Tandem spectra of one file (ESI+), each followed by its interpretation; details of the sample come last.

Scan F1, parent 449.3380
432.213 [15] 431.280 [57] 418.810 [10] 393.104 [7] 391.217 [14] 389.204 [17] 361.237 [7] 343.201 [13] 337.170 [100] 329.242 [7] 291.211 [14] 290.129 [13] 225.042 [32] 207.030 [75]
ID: Best ion formula, uncertain: C26H45N2O4+. This scan alone may not settle the call. Much of the strong signal is not assigned to this ion. tR 11.5 min.

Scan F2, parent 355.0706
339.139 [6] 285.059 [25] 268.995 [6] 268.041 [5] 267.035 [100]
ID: Reads as siloxane background ion. This scan alone may not settle the call. tR 11.1 min.

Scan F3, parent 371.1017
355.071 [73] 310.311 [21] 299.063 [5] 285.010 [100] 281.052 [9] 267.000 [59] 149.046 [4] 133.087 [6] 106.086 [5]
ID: Reads as siloxane background ion. This scan alone may not settle the call. tR 10.4 min.

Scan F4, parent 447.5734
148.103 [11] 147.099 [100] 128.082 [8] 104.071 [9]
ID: Low-mass fragments fit 128.082 C5H10N3O+, 104.071 C4H10NO2+. No confident formula. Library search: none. tR 11.7 min.

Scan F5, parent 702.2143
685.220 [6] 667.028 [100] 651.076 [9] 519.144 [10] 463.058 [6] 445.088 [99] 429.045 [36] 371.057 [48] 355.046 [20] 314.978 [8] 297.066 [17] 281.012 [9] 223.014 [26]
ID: Reads as siloxane background ion. This scan alone may not settle the call. tR 11.8 min.

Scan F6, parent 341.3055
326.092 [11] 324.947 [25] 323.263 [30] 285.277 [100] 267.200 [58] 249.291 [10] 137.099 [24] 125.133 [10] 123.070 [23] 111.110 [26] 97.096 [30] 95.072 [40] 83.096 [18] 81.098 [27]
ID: Best ion formula, uncertain: C21H41O3+. tR 11.8 min.

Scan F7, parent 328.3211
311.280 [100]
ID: Composition C20H42NO2+; not identified further. tR 10.9 min.

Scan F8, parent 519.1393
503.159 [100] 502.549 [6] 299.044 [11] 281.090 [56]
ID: Reads as siloxane background ion. This scan alone may not settle the call. tR 11.1 min.

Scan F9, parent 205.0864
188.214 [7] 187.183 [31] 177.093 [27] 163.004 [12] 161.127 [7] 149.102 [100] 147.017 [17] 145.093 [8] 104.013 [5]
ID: Best ion formula, uncertain: C12H13O3+. This scan alone may not settle the call. Much of the strong signal is not assigned to this ion. tR 11.5 min.

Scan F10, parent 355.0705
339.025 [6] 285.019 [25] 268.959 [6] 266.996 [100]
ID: Reads as siloxane background ion. This scan alone may not settle the call. tR 10.1 min.

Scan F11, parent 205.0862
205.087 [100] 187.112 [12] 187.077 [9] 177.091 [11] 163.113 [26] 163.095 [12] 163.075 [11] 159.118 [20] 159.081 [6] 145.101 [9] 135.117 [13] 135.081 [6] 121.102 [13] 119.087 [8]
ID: Best ion formula, uncertain: C12H13O3+. tR 10.6 min.

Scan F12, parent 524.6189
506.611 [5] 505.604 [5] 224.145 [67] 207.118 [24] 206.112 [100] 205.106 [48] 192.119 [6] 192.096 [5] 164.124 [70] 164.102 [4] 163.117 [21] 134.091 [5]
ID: Reads as inorganic or metal-containing ion. This scan alone may not settle the call. tR 11.8 min.

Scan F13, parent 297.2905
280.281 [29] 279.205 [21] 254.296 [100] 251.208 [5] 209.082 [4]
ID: Composition C18H37N2O+; not identified further. This scan alone may not settle the call. Much of the strong signal is not assigned to this ion. tR 10.8 min.

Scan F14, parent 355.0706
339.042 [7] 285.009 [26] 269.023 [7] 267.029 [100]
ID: Reads as siloxane background ion. This scan alone may not settle the call. tR 11.8 min.

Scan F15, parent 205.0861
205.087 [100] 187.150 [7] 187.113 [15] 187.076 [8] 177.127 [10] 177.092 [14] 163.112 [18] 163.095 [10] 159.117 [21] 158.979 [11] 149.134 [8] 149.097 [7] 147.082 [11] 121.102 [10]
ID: Best ion formula, uncertain: C12H13O3+. This scan alone may not settle the call. tR 10.9 min.

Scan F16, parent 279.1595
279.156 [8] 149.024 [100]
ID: C16H23O4+; most likely C16H22O4 as [M+H]+. No structure assigned. Class: Benzene and substituted derivatives. tR 10.4 min.
Chance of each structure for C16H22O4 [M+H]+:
- 0.30 Dibutyl phthalate, CCCCOC(=O)c1ccccc1C(=O)OCCCC
- 0.06 Octyl hydrogen phthalate, CCCCCCCCOC(=O)c1ccccc1C(=O)O
- 0.06 Diisobutyl phthalate, CC(C)COC(=O)c1ccccc1C(=O)OCC(C)C
- 0.58 not listed
Peak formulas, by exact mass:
- 279.156 C16H23O4+ precursor
- 149.024 C8H5O3+

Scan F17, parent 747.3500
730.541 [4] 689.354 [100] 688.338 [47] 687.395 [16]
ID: Candidate ion formulas, none certain: C41H51N2O11+, score 0.08. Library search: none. tR 10.0 min.

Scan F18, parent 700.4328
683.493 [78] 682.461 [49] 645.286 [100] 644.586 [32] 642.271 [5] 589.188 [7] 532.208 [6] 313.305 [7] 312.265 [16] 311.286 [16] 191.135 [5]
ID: Best ion formula, uncertain: C42H58N3O6+. This ion alone may not settle the call. tR 10.6 min.

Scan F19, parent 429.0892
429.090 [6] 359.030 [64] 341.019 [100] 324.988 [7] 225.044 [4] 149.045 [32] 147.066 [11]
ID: Reads as siloxane background ion. tR 10.3 min.

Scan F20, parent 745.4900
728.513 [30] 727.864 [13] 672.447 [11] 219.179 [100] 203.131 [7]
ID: Best ion formula, uncertain: C44H65N4O6+. This ion alone may not settle the call. Much of the strong signal is not assigned to this ion. tR 11.0 min.

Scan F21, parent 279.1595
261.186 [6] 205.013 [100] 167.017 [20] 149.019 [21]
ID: Composition C16H23O4+; not identified further. This scan alone may not settle the call. Much of the strong signal is not assigned to this ion. tR 11.5 min.

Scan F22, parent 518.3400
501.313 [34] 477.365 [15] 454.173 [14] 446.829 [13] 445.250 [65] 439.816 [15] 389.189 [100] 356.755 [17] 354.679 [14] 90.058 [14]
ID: Best ion formula, uncertain: C30H49NO4P+. This ion alone may not settle the call. tR 11.4 min.
Peak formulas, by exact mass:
- 501.313 C30H46O4P+ loss of NH3
- 445.250 C26H38O4P+ loss of C4H11N
- 389.189 C22H30O4P+

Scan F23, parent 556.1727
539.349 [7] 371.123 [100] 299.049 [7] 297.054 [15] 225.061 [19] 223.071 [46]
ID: Reads as siloxane background ion. This scan alone may not settle the call. tR 11.2 min.

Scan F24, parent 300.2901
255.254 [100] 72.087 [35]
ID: Composition C18H38NO2+; not identified further. tR 9.9 min.

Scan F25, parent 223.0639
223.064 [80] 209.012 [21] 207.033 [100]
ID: Reads as siloxane background ion. tR 10.1 min.

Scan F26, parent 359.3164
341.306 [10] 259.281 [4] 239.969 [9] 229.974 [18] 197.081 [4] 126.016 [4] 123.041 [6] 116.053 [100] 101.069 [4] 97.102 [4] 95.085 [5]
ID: Composition C21H43O4+; not identified further. tR 11.6 min.

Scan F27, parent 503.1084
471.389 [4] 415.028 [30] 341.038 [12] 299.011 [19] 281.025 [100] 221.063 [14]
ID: Reads as siloxane background ion. This scan alone may not settle the call. tR 11.1 min.

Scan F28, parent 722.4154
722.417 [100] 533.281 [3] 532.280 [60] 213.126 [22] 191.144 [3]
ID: [M+Na]+ of C42H57N3O6; best candidate, uncertain: Antioxidant TH-1790, Cc1cc(C(C)(C)C)c(O)c(C)c1Cn1c(=O)n(Cc2c(C)cc(C(C)(C)C)c(O)c2C)c(=O)n(Cc2c(C)cc(C(C)(C)C)c(O)c2C)c1=O. Class: Benzene and substituted derivatives. tR 10.5 min.
Chance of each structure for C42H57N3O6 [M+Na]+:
- 0.57 Antioxidant TH-1790, Cc1cc(C(C)(C)C)c(O)c(C)c1Cn1c(=O)n(Cc2c(C)cc(C(C)(C)C)c(O)c2C)c(=O)n(Cc2c(C)cc(C(C)(C)C)c(O)c2C)c1=O
- 0.04 CCc1cc(Cn2c(=O)n(Cc3cc(CC)c(O)c(C(C)(C)C)c3)c(=O)n(Cc3cc(CC)c(O)c(C(C)(C)C)c3)c2=O)cc(C(C)(C)C)c1O
- 0.04 CC(C)c1cc(Cn2c(=O)n(Cc3cc(C(C)C)c(O)c(C(C)C)c3)c(=O)n(Cc3cc(C(C)C)c(O)c(C(C)C)c3)c2=O)cc(C(C)C)c1O
- 0.35 not listed
Peak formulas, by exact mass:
- 722.417 C42H57N3NaO6+ precursor
- 213.126 C13H18NaO+
- 191.144 C13H19O+

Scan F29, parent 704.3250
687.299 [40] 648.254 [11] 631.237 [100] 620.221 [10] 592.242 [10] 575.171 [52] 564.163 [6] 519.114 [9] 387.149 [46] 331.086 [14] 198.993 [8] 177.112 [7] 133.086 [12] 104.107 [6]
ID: Mass differences fit NH3 to 687.299. Candidate ion formulas, none certain: C31H50N3O15+, score 0.53. Assuming C31H50N3O15+: assigned ions: 687.299 C31H47N2O15+, 631.237 C27H39N2O15+, 592.242 C29H38NO12+, 575.171 C23H31N2O15+, 177.112 C8H17O4+, 133.086 C6H13O3+, 104.107 C5H14NO+. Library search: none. tR 9.9 min.

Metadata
Sample origin: Homo sapiens
Mass spectrometer: LTQ Velos ETD
Material: cerebrospinal fluid
Clinical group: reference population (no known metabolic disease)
Method: lipidomics LC-MS/MS positive mode
Study: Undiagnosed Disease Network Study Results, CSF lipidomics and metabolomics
